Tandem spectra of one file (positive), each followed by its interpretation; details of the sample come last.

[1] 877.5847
311.2945		100 C20H39O2+
312.2981		100
89.0598		74 C4H9O2+
313.3009		46
877.5869		41 C44H86NaO15+ precursor
133.0862		39
87.0442		22 C4H7O2+
81.0701		11 C6H9+
93.0703		9 C7H9+
134.0896		8
Interpretation: Tentatively CCCCCCCCCCCC(=O)OCCOCCOCCOCCOCCOCCOCCOCCOCCOCCOCCOCCOC(=O)CCCCCCC or a related isomer (C44H86O15, [M+Na]+). Another ion of the same compound would help confirm this. Eluted at 524 s.

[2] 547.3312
89.0598		100 C4H9O2+
133.0861		46
87.0442		11 C4H7O2+
177.1122		9
131.0706		3
447.3478		2
Interpretation: [M+H]+ of C24H50O13; probably dodecaethylene glycol, OCCOCCOCCOCCOCCOCCOCCOCCOCCOCCOCCOCCO or a near isomer. Likely class: Organooxygen compounds. Eluted at 522 s.
Candidates for C24H50O13 [M+H]+, with the chance of each: dodecaethylene glycol, OCCOCCOCCOCCOCCOCCOCCOCCOCCOCCOCCOCCO (42%); none of these (58%)

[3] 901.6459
311.2941		100 C20H39O2+
89.0598		24 C4H9O2+
133.0860		13
312.2974		9
171.1380		6 C10H19O2+
227.2007		5 C14H27O2+
87.0442		4 C4H7O2+
177.1122		3
57.0704		2
228.2042		2
Interpretation: Ion formula probably C46H93O16+. Eluted at 520 s.
Candidates for C46H92O16 [M+H]+, with the chance of each: CCCCCCCCCCCCCCCCCC(=O)OCCOCCOCCOCCOCCOCCOCCOCCOCCOCCOCCOCCOCCOCCO (49%); none of these (51%)

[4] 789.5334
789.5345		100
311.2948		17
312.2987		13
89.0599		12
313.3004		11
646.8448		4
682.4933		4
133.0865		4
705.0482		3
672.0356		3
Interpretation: Fragments with one fitting formula: 89.0599 C4H9O2+. Commonly read as 89.0599 (polyethylene glycol unit), though other structures fit. Eluted at 529 s.

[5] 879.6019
879.6033		100 C44H88NaO15+ precursor
595.3308		10 C26H52NaO13+
312.2990		7
89.0599		7 C4H9O2+
313.3018		3
314.3034		3
133.0862		2
87.0443		2 C4H7O2+
311.2975		2
731.5748		2
Interpretation: Likely formula C44H88O15 ([M+Na]+, ion C44H88NaO15+). Another ion of the same compound would help confirm this. Eluted at 520 s.

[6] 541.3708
541.3715		100 C28H54NaO8+ precursor
275.1102		33 C10H20NaO7+
483.3654		4 C26H52NaO6+ (C2H2O2 lost)
217.1055		1 C8H18NaO5+
276.1123		1
257.0989		1
Interpretation: [M+Na]+ of C28H54O8; probably CCCCCCCCCCCCCCCCCC(=O)OCCOCCOCCOCCOCC(=O)O or a near isomer. Eluted at 527 s.
Candidates for C28H54O8 [M+Na]+, with the chance of each: CCCCCCCCCCCCCCCCCC(=O)OCCOCCOCCOCCOCC(=O)O (79%); none of these (21%)

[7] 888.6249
311.2943		100 C20H39O2+
89.0598		18 C4H9O2+
103.0390		15 C4H7O3+
133.0860		10
312.2975		9
87.0442		7 C4H7O2+
369.2998		4
57.0704		3
177.1124		2
131.0704		2
Interpretation: Tentatively CCCCCCCCCCCCCCCCCC(=O)OCCOCCOCCOCCOCCOCCOCCOCCOCCOCCOCCOCCOCC(=O)O or a related isomer (C44H86O16, [M+NH4]+). Likely class: Carboxylic acids and derivatives. Eluted at 521 s.
Candidates for C44H86O16 [M+NH4]+, with the chance of each: CCCCCCCCCCCCCCCCCC(=O)OCCOCCOCCOCCOCCOCCOCCOCCOCCOCCOCCOCCOCC(=O)O (68%); none of these (32%)

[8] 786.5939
311.2943		100 C20H39O2+
89.0598		22 C4H9O2+
133.0860		12
312.2977		9
177.1123		3
87.0442		2
Interpretation: Tentatively CCCCCCCCCCCCCCCCCC(=O)OCCOCCOCCOCCOCCOCCOCCOCCOCCOCCOCCO or a related isomer (C40H80O13, [M+NH4]+). Eluted at 525 s.
Candidates for C40H80O13 [M+NH4]+, with the chance of each: CCCCCCCCCCCCCCCCCC(=O)OCCOCCOCCOCCOCCOCCOCCOCCOCCOCCOCCO (68%); none of these (32%)

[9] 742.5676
311.2942		100 C20H39O2+
89.0598		20 C4H9O2+
133.0860		10
312.2975		10
177.1123		2
Interpretation: Tentatively CCCCCCCCCCCCCCCCCC(=O)OCCOCCOCCOCCOCCOCCOCCOCCOCCOCCO or a related isomer (C38H76O12, [M+NH4]+). Likely class: Fatty Acyls. Eluted at 526 s.
Candidates for C38H76O12 [M+NH4]+, with the chance of each: CCCCCCCCCCCCCCCCCC(=O)OCCOCCOCCOCCOCCOCCOCCOCCOCCOCCO (69%); none of these (31%)

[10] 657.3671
657.3671		100 C28H58NaO15+ precursor
89.0599		11 C4H9O2+
59.0496		5 C3H7O+
133.0861		5
87.0440		4 C4H7O2+
227.2009		2 C14H27O2+
57.0704		2 C4H9+
81.0700		2 C6H9+
117.0909		1 C6H13O2+
283.2649		1
Interpretation: [M+Na]+ of C28H58O15, probably HO-PEG14-OH, OCCOCCOCCOCCOCCOCCOCCOCCOCCOCCOCCOCCOCCOCCO. Another ion of the same compound would help confirm this. Eluted at 520 s.

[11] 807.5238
807.5240		100 C40H80KO13+ precursor
89.0597		27 C4H9O2+
485.3052		17
87.0440		7 C4H7O2+
133.0865		5
83.0606		5
592.6605		5
95.0860		4 C7H11+
452.4392		4
93.0700		4 C7H9+
Interpretation: Ion formula probably C40H80KO13+. Another ion of the same compound would help confirm this. Eluted at 525 s.

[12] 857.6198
311.2943		100 C20H39O2+
89.0598		24 C4H9O2+
133.0861		12
312.2975		10
171.1382		4 C10H19O2+
87.0442		4
227.2008		3
57.0704		2
177.1125		2
Interpretation: Ion formula probably C44H89O15+. Eluted at 522 s.

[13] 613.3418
613.3422		100 C26H54NaO14+ precursor
89.0598		19 C4H9O2+
133.0860		8
199.1696		7 C12H23O2+
227.2010		6 C14H27O2+
87.0442		3 C4H7O2+
551.8028		2
563.4951		2
302.3507		2
418.7464		2
Interpretation: [M+Na]+ of C26H54O14, probably HO-PEG13-OH, OCCOCCOCCOCCOCCOCCOCCOCCOCCOCCOCCOCCOCCO. Likely class: Organooxygen compounds. Another ion of the same compound would help confirm this. Eluted at 522 s.

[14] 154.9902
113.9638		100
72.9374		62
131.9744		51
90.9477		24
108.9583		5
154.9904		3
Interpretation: Likely inorganic or metal-containing ion. Eluted at 535 s.

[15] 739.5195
311.2943		100 C20H39O2+
103.0390		19 C4H7O3+
312.2976		11
89.0598		6 C4H9O2+
87.0442		4 C4H7O2+
133.0860		3
57.0704		3
71.0859		2
Interpretation: [M+H]+ of C38H74O13; probably CCCCCCCCCCCCCCCCCC(=O)OCCOCCOCCOCCOCCOCCOCCOCCOCCOCC(=O)O or a near isomer. Likely class: Carboxylic acids and derivatives. Eluted at 522 s.
Candidates for C38H74O13 [M+H]+, with the chance of each: CCCCCCCCCCCCCCCCCC(=O)OCCOCCOCCOCCOCCOCCOCCOCCOCCOCC(=O)O (74%); none of these (26%)

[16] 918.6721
311.2943		100 C20H39O2+
89.0598		30 C4H9O2+
133.0860		15
312.2976		9
171.1381		9 C10H19O2+
227.2009		7 C14H27O2+
87.0442		4 C4H7O2+
228.2040		4
177.1124		4
172.1415		3
Interpretation: [M+NH4]+ of C46H92O16; probably CCCCCCCCCCCCCCCCCC(=O)OCCOCCOCCOCCOCCOCCOCCOCCOCCOCCOCCOCCOCCOCCO or a near isomer. Likely class: Fatty Acyls. Eluted at 520 s.
Candidates for C46H92O16 [M+NH4]+, with the chance of each: CCCCCCCCCCCCCCCCCC(=O)OCCOCCOCCOCCOCCOCCOCCOCCOCCOCCOCCOCCOCCOCCO (70%); none of these (30%)

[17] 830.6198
311.2942		100 C20H39O2+
89.0598		22 C4H9O2+
133.0860		13
312.2975		8
177.1122		3
87.0442		2
Interpretation: [M+NH4]+ of C42H84O14; probably CCCCCCCCCCCCCCCCCC(=O)OCCOCCOCCOCCOCCOCCOCCOCCOCCOCCOCCOCCO or a near isomer. Eluted at 524 s.
Candidates for C42H84O14 [M+NH4]+, with the chance of each: CCCCCCCCCCCCCCCCCC(=O)OCCOCCOCCOCCOCCOCCOCCOCCOCCOCCOCCOCCO (73%); none of these (27%)

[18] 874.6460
311.2943		100 C20H39O2+
89.0598		26 C4H9O2+
133.0861		14
312.2977		9
171.1381		8 C10H19O2+
227.2009		7 C14H27O2+
87.0442		4
177.1123		3
228.2042		3
57.0704		2
Interpretation: Likely formula C44H88O15 ([M+NH4]+, ion C44H92NO15+). Eluted at 522 s.
Candidates for C44H88O15 [M+NH4]+, with the chance of each: CCCCCCCCCCCCCCCCCC(=O)OCCOCCOCCOCCOCCOCCOCCOCCOCCOCCOCCOCCOCCO (in silico) (22%); none of these (78%)

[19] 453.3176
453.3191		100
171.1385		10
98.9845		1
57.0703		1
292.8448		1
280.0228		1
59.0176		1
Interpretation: Fragments with one fitting formula: 171.1385 C10H19O2+, 57.0703 C4H9+. Eluted at 528 s.

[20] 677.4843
311.2943		100 C20H39O2+
59.0496		29 C3H7O+
312.2980		10
117.0913		7 C6H13O2+
87.0442		6 C4H7O2+
89.0598		5 C4H9O2+
95.0856		5 C7H11+
71.0858		5 C5H11+
57.0703		4 C4H9+
81.0701		3
Interpretation: Ion formula probably C36H69O11+. Another ion of the same compound would help confirm this. Eluted at 526 s.

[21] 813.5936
311.2942		100 C20H39O2+
89.0598		22 C4H9O2+
133.0860		11
312.2975		8
87.0442		3
57.0704		2
177.1122		2
71.0858		2
Interpretation: Tentatively CCCCCCCCCCCCCCCCCC(=O)OCCOCCOCCOCCOCCOCCOCCOCCOCCOCCOCCOCCO or a related isomer (C42H84O14, [M+H]+). Likely class: Fatty Acyls. Eluted at 521 s.
Candidates for C42H84O14 [M+H]+, with the chance of each: CCCCCCCCCCCCCCCCCC(=O)OCCOCCOCCOCCOCCOCCOCCOCCOCCOCCOCCOCCO (67%); none of these (33%)

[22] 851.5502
851.5504		100 C42H84KO14+ precursor
89.0597		57 C4H9O2+
133.0862		30
485.3037		24
87.0443		12 C4H7O2+
81.0703		9 C6H9+
324.0442		9
91.0544		9 C7H7+
67.0544		9 C5H7+
417.9915		8
Interpretation: Tentatively CCCCCCCCCCCCCCCCCC(=O)OCCOCCOCCOCCOCCOCCOCCOCCOCCOCCOCCOCCO or a related isomer (C42H84O14, [M+K]+). Another ion of the same compound would help confirm this. Eluted at 523 s.

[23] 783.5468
311.2943		100 C20H39O2+
103.0391		13 C4H7O3+
312.2978		10
89.0598		10 C4H9O2+
133.0861		6
87.0442		5 C4H7O2+
57.0704		3
Interpretation: Tentatively CCCCCCCCCCCCCCCCCC(=O)OCCOCCOCCOCCOCCOCCOCCOCCOCCOCCOCC(=O)O or a related isomer (C40H78O14, [M+H]+). Likely class: Carboxylic acids and derivatives. Eluted at 522 s.
Candidates for C40H78O14 [M+H]+, with the chance of each: CCCCCCCCCCCCCCCCCC(=O)OCCOCCOCCOCCOCCOCCOCCOCCOCCOCCOCC(=O)O (63%); none of these (37%)

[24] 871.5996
311.2943		100 C20H39O2+
171.1381		62 C10H19O2+
227.2009		56 C14H27O2+
199.1694		55 C12H23O2+
89.0598		18 C4H9O2+
103.0391		13 C4H7O3+
133.0861		11
312.2975		9
87.0442		8 C4H7O2+
57.0704		7 C4H9+
Interpretation: Tentatively CCCCCCCCCCCCCCCCCC(=O)OCCOCCOCCOCCOCCOCCOCCOCCOCCOCCOCCOCCOCC(=O)O or a related isomer (C44H86O16, [M+H]+). Eluted at 521 s.
Candidates for C44H86O16 [M+H]+, with the chance of each: CCCCCCCCCCCCCCCCCC(=O)OCCOCCOCCOCCOCCOCCOCCOCCOCCOCCOCCOCCOCC(=O)O (51%); none of these (49%)

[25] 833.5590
833.5620		100 C42H82NaO14+ precursor
312.2978		45
311.2947		38 C20H39O2+
313.3003		29
89.0599		25 C4H9O2+
133.0861		13
633.3817		4 C30H58NaO12+
715.0443		4
57.0703		3 C4H9+
78.9997		3
Interpretation: Ion formula C42H82NaO14+; adduct and structure open. Another ion of the same compound would help confirm this. Eluted at 525 s.

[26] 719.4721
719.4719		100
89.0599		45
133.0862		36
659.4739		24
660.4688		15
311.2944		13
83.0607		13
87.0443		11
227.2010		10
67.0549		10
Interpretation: Fragments with one fitting formula: 89.0599 C4H9O2+, 87.0443 C4H7O2+, 83.0607 C4H7N2+, 67.0549 C5H7+. Commonly read as 89.0599 (polyethylene glycol unit), though other structures fit. Eluted at 530 s.

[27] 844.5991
311.2943		100 C20H39O2+
89.0598		16 C4H9O2+
103.0390		13 C4H7O3+
133.0861		9
312.2976		9
87.0442		6 C4H7O2+
369.3001		3
171.1384		3
131.0706		3
177.1121		2
Interpretation: Tentatively CCCCCCCCCCCCCCCCCC(=O)OCCOCCOCCOCCOCCOCCOCCOCCOCCOCCOCCOCC(=O)O or a related isomer (C42H82O15, [M+NH4]+). Likely class: Carboxylic acids and derivatives. Eluted at 522 s.
Candidates for C42H82O15 [M+NH4]+, with the chance of each: CCCCCCCCCCCCCCCCCC(=O)OCCOCCOCCOCCOCCOCCOCCOCCOCCOCCOCCOCC(=O)O (69%); none of these (31%)

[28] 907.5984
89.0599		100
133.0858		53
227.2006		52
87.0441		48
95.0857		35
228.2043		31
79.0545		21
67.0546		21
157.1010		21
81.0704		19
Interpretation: Fragments with one fitting formula: 157.1010 C12H13+, 95.0857 C7H11+, 89.0599 C4H9O2+, 87.0441 C4H7O2+, 81.0704 C6H9+, 79.0545 C6H7+, 67.0546 C5H7+. Commonly read as 89.0599 (polyethylene glycol unit), though other structures fit. Eluted at 538 s.

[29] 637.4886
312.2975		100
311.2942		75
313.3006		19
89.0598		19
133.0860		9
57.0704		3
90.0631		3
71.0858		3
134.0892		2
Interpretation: Ion formula C34H69O10+; adduct and structure open. Much of the strong signal is not assigned to this ion. Eluted at 531 s.

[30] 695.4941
311.2943		100 C20H39O2+
103.0390		14 C4H7O3+
312.2976		10
89.0598		5 C4H9O2+
87.0442		3
133.0860		3
Interpretation: [M+H]+ of C36H70O12; probably CCCCCCCCCCCCCCCCCC(=O)OCCOCCOCCOCCOCCOCCOCCOCCOCC(=O)O or a near isomer. Likely class: Carboxylic acids and derivatives. Eluted at 524 s.
Candidates for C36H70O12 [M+H]+, with the chance of each: CCCCCCCCCCCCCCCCCC(=O)OCCOCCOCCOCCOCCOCCOCCOCCOCC(=O)O (72%); none of these (28%)

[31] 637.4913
311.2943		100 C20H39O2+
89.0598		13
312.2975		10
133.0860		6
57.0703		2
Interpretation: Tentatively CCCCCCCCCCCCCCCCCC(=O)OCCOCCOCCOCCOCCOCCOCCOCCO or a related isomer (C34H68O10, [M+H]+). Likely class: Fatty Acyls. Eluted at 524 s.
Candidates for C34H68O10 [M+H]+, with the chance of each: CCCCCCCCCCCCCCCCCC(=O)OCCOCCOCCOCCOCCOCCOCCOCCO (64%); none of these (36%)

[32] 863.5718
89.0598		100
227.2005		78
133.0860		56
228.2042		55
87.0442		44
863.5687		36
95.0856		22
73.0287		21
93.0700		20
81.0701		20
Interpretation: Fragments with one fitting formula: 95.0856 C7H11+, 93.0700 C7H9+, 89.0598 C4H9O2+, 87.0442 C4H7O2+, 81.0701 C6H9+, 73.0287 C3H5O2+. Commonly read as 89.0598 (polyethylene glycol unit), though other structures fit. Eluted at 540 s.

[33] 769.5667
311.2942		100 C20H39O2+
89.0598		21 C4H9O2+
312.2975		10
133.0860		10
57.0704		3
87.0442		2
71.0858		2
Interpretation: Tentatively CCCCCCCCCCCCCCCCCC(=O)OCCOCCOCCOCCOCCOCCOCCOCCOCCOCCOCCO or a related isomer (C40H80O13, [M+H]+). Eluted at 523 s.
Candidates for C40H80O13 [M+H]+, with the chance of each: CCCCCCCCCCCCCCCCCC(=O)OCCOCCOCCOCCOCCOCCOCCOCCOCCOCCOCCO (67%); none of these (33%)

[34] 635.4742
227.2009		100 C14H27O2+
171.1381		90 C10H19O2+
89.0599		79
87.0442		36 C4H7O2+
133.0861		32
311.2946		17 C20H39O2+
57.0704		15 C4H9+
255.2329		14 C16H31O2+
81.0702		14 C6H9+
177.1126		8
Interpretation: Ion formula probably C34H67O10+. Eluted at 538 s.
Candidates for C34H66O10 [M+H]+, with the chance of each: CCCCCCCCCCCC(=O)OCCOCCOCCOCCOCCOCCOCCOC(=O)CCCCCCC (44%); none of these (56%)

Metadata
Mass spectrometer: Q Exactive
Method: C18 RP-UHPLC Q Exactive positive
Run type: blank
Study: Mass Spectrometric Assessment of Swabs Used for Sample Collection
Tags: Swab, metabolomics, GNPS, feces
MassIVE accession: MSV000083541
